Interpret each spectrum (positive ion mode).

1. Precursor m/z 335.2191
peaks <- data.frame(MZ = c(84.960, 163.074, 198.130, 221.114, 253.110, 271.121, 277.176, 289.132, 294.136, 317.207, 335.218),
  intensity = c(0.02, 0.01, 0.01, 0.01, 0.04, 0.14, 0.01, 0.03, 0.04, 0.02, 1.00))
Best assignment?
The ion is C18H32NaO4+. Another ion of the same compound would help confirm this. Observed at 5.3 min.

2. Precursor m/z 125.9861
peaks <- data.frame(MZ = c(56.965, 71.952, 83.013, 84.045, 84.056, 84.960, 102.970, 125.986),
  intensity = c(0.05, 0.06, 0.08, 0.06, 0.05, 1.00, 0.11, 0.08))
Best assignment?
Probably not a sample metabolite as such: calcium adduct ion, CaC3H4NO2+. Observed at 5.3 min.

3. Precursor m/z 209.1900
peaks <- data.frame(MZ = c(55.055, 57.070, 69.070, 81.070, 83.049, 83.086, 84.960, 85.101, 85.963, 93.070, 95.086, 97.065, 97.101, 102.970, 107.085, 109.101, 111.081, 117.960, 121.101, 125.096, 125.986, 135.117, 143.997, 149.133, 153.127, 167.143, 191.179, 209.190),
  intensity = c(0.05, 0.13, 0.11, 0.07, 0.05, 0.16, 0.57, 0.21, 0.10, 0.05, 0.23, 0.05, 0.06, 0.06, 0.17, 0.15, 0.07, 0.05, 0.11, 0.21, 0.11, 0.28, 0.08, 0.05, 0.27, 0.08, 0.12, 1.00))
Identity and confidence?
The ion is C14H25O+. Observed at 5.3 min.
Possible structures for C14H26O2 [M+H-H2O]+ (probability): 2,4,7,9-Tetramethyl-5-decyne-4,7-diol, CC(C)CC(C)(O)C#CC(C)(O)CC(C)C, p=0.30; other, p=0.70
Annotated peaks: 55.055 = C4H7+; 57.070 = C4H9+; 69.070 = C5H9+; 81.070 = C6H9+; 83.049 = C5H7O+; 83.086 = C6H11+; 85.101 = C6H13+; 93.070 = C7H9+; 95.086 = C7H11+; 97.065 = C6H9O+; 97.101 = C7H13+; 107.085 = C8H11+; 109.101 = C8H13+; 111.081 = C7H11O+; 121.101 = C9H13+; 125.096 = C8H13O+; 135.117 = C10H15+; 149.133 = C11H17+; 153.127 = C10H17O+; 167.143 = C11H19O+; 191.179 = C14H23+; 209.190 = C14H25O+ (precursor)

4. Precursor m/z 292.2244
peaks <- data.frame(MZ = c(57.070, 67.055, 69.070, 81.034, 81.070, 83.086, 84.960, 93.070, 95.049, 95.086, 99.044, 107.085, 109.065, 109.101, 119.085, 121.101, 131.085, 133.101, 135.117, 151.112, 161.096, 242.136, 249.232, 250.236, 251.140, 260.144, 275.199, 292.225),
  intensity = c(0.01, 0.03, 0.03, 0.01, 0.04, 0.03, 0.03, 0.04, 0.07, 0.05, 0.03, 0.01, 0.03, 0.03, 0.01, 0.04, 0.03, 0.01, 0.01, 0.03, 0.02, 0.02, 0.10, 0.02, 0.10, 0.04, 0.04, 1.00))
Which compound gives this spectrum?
Low-mass fragments fit 109.101 C8H13+, 99.044 C5H7O2+, 95.086 C7H11+, 83.086 C6H11+, 81.070 C6H9+, 81.034 C5H5O+, 69.070 C5H9+, 67.055 C5H7+, 57.070 C4H9+. Formula: undetermined. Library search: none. Observed at 5.3 min.

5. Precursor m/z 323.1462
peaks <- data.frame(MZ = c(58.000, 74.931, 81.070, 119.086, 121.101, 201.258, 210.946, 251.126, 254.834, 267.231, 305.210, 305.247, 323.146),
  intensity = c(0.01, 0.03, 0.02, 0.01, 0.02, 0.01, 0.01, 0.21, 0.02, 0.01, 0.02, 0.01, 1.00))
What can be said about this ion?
Ion formula probably C15H24NaO6+. Observed at 5.3 min.
Possible structures for C15H24O6 [M+Na]+ (probability): 2-[2-(2-prop-2-enoyloxypropoxy)propoxy]propyl prop-2-enoate, C=CC(=O)OCC(C)OCC(C)OCC(C)OC(=O)C=C, p=0.08; C=CC(=O)OC(CCCCC(C)C)C(O)(O)OC(=O)C=C, p=0.04; other, p=0.88
Annotated peaks: 81.070 = C6H9+; 119.086 = C9H11+; 121.101 = C9H13+; 251.126 = C12H20NaO4+; 323.146 = C15H24NaO6+ (precursor)

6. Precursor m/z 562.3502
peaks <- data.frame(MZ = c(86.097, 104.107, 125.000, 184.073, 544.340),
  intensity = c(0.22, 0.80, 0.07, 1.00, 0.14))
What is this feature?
Probably PC 20:2, C28H52NO8P, as [M+H]+. Observed at 5.3 min.
Annotated peaks: 86.097 = C5H12N+; 104.107 = C5H14NO+; 125.000 = C2H6O4P+; 184.073 = C5H15NO4P+; 544.340 = C28H51NO7P+

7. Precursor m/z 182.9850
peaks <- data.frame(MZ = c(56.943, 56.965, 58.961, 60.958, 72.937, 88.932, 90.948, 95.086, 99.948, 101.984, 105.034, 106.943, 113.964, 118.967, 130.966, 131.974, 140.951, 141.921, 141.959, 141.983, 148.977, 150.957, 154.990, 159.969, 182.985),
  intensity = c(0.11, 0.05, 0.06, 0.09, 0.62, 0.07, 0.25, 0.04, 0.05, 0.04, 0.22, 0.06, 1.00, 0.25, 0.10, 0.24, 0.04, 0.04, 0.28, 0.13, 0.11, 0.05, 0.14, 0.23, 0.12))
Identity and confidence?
Reads as inorganic or metal-containing ion. Observed at 5.4 min.

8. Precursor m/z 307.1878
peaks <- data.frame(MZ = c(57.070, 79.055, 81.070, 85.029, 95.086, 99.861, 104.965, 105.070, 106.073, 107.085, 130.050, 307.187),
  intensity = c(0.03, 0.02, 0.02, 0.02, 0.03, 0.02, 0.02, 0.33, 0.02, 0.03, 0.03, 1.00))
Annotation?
Ion formula probably C16H28NaO4+. A better scan would help confirm this. Observed at 5.4 min.
Possible structures for C16H28O4 [M+Na]+ (probability): 4-dodec-1-enoxy-4-oxobutanoic acid, CCCCCCCCCCC=COC(=O)CCC(=O)O, p=0.10; 1,4-dioxacyclooctadecane-5,18-dione, O=C1CCCCCCCCCCCCC(=O)OCCO1, p=0.03; other, p=0.87
Annotated peaks: 57.070 = C4H9+; 79.055 = C6H7+; 81.070 = C6H9+; 85.029 = C4H5O2+; 95.086 = C7H11+; 105.070 = C8H9+; 107.085 = C8H11+; 307.187 = C16H28NaO4+ (precursor)

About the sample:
Sample origin: Mus musculus
Instrument: Q Exactive
Sample: method: C18 reverse phase, positive mode, Q Exactive; health: healthy; material: serum; extract: methanol-water (4:1); strain: C57BL/6N; treatment: control (no sleep deprivation)
Title: ONR Primary - plasma
Repository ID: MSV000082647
